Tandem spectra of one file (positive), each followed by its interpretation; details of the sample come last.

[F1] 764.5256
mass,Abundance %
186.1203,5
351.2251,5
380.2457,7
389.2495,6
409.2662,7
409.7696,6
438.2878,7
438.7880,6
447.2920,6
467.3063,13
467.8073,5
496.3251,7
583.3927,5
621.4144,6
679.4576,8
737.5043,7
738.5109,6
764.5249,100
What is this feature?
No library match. No formula scored well. tR 13.8 min.

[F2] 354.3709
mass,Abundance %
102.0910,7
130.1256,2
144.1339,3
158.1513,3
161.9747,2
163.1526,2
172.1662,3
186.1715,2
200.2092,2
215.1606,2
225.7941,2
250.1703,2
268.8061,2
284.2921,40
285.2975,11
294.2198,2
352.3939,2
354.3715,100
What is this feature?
Composition C23H48NO+; not identified further. This scan alone may not settle the call. tR 13.9 min.

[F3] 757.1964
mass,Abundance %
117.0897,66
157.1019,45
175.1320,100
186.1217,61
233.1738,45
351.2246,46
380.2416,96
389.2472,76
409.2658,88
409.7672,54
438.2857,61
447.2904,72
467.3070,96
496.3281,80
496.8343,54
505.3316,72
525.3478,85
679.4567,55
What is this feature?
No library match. No formula scored well. Low-mass fragments fit 157.1019 C12H13+. tR 13.8 min.

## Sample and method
Listed for the study as a whole: Homo sapiens, Rattus norvegicus
Acquired on: maXis
Preparation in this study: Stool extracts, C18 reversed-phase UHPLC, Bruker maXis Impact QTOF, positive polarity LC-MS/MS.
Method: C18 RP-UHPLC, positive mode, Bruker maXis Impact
Material: stool
Dataset: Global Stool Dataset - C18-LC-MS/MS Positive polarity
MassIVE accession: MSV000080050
